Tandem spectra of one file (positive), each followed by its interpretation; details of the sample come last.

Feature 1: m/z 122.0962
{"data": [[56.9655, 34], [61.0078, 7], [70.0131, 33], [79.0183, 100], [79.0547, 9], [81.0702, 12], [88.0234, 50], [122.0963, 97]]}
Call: Ion formula C8H12N+; adduct and structure open. A better scan would help confirm this. Much of the strong signal is not assigned to this ion. RT 7.9 min.

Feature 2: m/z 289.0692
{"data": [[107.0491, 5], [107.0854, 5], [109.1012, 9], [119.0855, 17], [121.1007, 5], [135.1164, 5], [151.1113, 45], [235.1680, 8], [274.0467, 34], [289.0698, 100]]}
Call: Ion formula C15H13O6+; adduct and structure open. A better scan would help confirm this. RT 7.9 min.

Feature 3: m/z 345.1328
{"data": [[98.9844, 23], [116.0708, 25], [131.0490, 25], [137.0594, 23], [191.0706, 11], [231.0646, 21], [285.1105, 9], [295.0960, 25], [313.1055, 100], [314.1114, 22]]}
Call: Ion C19H21O6+, likely [M+H]+ of C19H20O6; structure open. RT 7.9 min.
Assigned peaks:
313.1055 C18H17O5+ loss of CH4O
295.0960 C18H15O4+ loss of CH6O2
285.1105 C17H17O4+ loss of C2H4O2
231.0646 C13H11O4+
191.0706 C11H11O3+
137.0594 C8H9O2+
131.0490 C9H7O+

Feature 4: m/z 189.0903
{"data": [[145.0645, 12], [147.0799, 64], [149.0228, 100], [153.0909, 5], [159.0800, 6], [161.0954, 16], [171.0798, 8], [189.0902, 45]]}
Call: Ion formula C12H13O2+; adduct and structure open. RT 7.9 min.

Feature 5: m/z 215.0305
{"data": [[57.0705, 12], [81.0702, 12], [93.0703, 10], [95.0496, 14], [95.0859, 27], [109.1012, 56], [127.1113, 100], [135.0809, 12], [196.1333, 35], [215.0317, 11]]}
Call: Ion formula C10H8NaO4+; adduct and structure open. Another ion of the same compound would help confirm this. Much of the strong signal is not assigned to this ion. RT 7.9 min.

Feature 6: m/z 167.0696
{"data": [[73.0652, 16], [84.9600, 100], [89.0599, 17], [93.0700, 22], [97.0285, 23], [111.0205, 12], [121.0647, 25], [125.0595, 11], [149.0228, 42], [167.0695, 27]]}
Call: Ion C9H11O3+, likely [M+H]+ of C9H10O3; structure open. RT 7.9 min.

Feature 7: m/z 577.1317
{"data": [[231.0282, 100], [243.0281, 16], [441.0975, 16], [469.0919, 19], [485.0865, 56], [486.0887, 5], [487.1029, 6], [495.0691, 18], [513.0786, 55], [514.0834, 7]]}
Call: Ion C30H25O12+, likely [M+H]+ of C30H24O12; structure open. RT 8.0 min.
Assigned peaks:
513.0786 C28H17O10+ loss of C2H8O2
495.0691 C28H15O9+ loss of C2H10O3
487.1029 C27H19O9+ loss of C3H6O3
485.0865 C27H17O9+ loss of C3H8O3
469.0919 C27H17O8+
441.0975 C26H17O7+
243.0281 C13H7O5+
231.0282 C12H7O5+

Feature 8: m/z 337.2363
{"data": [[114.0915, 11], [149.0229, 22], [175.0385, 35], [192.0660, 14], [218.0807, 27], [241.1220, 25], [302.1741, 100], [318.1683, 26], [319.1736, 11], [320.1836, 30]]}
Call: Ion C20H33O4+, likely [M+H]+ of C20H32O4; structure open. Much of the strong signal is not assigned to this ion. RT 8.0 min.

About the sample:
The study covers: Bacteria, Fungi
Instrument: Q Exactive Plus
Preparation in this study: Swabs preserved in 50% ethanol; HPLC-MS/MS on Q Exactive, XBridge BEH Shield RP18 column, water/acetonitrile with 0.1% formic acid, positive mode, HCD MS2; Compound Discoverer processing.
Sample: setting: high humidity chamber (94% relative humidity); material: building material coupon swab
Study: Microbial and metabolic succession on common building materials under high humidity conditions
Keywords: metabolomics, built environment
Repository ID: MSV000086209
